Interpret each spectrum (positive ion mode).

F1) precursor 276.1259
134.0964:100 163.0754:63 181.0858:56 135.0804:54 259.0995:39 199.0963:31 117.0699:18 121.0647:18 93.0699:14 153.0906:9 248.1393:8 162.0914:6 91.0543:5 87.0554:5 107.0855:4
Precursor loses NH3 to 259.0995. Candidate ion formulas, none certain: C12H22NO4S+ 0.72. If C12H22NO4S+: assigned ions: 259.0995 C12H19O4S+, 199.0963 C10H15O4+, 181.0858 C10H13O3+, 163.0754 C10H11O2+, 162.0914 C10H12NO+, 153.0906 C9H13O2+, 135.0804 C9H11O+, 121.0647 C8H9O+, 117.0699 C9H9+, 107.0855 C8H11+, 93.0699 C7H9+, 91.0543 C7H7+. tR 2.5 min.

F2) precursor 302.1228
99.0804:100[C6H11O+] 159.0914:43 81.0700:40[C6H9+] 141.0180:35[C6H5O4+] 285.1226:23 85.0284:20[C4H5O2+] 60.0813:16 109.0650:15[C7H9O+] 243.1232:14[C12H19O5+ loss of CHNO2] 114.0552:9 159.0287:9[C6H7O5+] 116.0708:9 170.0603:9[C11H8NO+] 131.0345:7[C5H7O4+] 159.1022:6[C8H15O3+] 132.0809:5 70.0655:5 144.0813:5 237.9099:4 194.0661:4 84.9599:4 175.0752:4 231.0661:3 97.0283:3 173.0586:3
Ion C13H20NO7+, likely [M+NH4]+ of C13H16O7; structure open. Estimated probability 0.79. tR 2.5 min.
Possible structures for C13H16O7 [M+NH4]+ (probability): 0.14 P-cresol glucuronide, Cc1ccc(OC2OC(C(=O)O)C(O)C(O)C2O)cc1; 0.86 other

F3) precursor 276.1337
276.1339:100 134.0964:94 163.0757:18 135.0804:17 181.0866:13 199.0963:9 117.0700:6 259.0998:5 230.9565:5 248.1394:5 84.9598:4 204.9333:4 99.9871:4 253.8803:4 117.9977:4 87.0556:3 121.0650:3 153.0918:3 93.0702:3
Low-mass fragments fit 135.0804 C9H11O+, 134.0964 C9H12N+, 117.0700 C9H9+. Candidate ion formulas, none certain: C14H18N3O3+ 0.50. tR 2.5 min.

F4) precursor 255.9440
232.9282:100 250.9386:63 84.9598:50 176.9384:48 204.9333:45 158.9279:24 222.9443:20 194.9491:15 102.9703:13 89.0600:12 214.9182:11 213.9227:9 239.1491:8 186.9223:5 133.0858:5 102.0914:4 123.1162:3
Likely inorganic or metal-containing ion. Estimated probability 0.80. tR 2.5 min.

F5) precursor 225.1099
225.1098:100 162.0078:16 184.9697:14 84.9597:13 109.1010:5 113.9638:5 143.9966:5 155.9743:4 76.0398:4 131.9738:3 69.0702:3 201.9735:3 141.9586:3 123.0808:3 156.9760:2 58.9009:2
The ion is C10H18NaO4+. Another ion of the same compound would help confirm this. tR 2.5 min.

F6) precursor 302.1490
159.0913:100[C10H11N2+] 285.1236:52[C16H17N2O3+ loss of NH3] 99.0804:42[C6H11O+] 114.0551:26[C5H8NO2+] 170.0600:25[C11H8NO+] 116.0706:24[C5H10NO2+] 81.0700:15[C6H9+] 70.0654:12[C4H8N+] 85.0284:11[C4H5O2+] 132.0810:10[C9H10N+] 141.0179:9 130.0650:9[C9H8N+] 144.0808:9[C10H10N+] 237.9069:8 224.7941:7 60.0810:6[C3H10N+] 255.9168:6 233.8593:6
Likely trp-pro, NC(Cc1c[nH]c2ccccc12)C(=O)N1CCCC1C(=O)O or a close isomer (C16H19N3O3, [M+H]+). Class: Carboxylic acids and derivatives. Estimated probability 0.90. tR 2.6 min.
Possible structures for C16H19N3O3 [M+H]+ (probability): 0.90 trp-pro, NC(Cc1c[nH]c2ccccc12)C(=O)N1CCCC1C(=O)O; 0.10 other

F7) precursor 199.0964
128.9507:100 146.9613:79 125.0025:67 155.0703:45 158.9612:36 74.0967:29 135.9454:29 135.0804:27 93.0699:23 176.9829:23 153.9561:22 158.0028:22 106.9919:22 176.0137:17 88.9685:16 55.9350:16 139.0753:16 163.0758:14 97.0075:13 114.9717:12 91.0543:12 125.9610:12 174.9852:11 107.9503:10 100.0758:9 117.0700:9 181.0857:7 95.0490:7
Ion C10H15O4+, likely [M+H]+ of C10H14O4; structure open. Some main peaks are unassigned, so the spectrum may be mixed. tR 2.6 min.

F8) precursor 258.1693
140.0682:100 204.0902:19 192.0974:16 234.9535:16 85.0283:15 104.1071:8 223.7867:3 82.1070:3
The ion is C13H24NO4+. A better scan would help confirm this. Some main peaks are unassigned, so the spectrum may be mixed. tR 2.6 min.
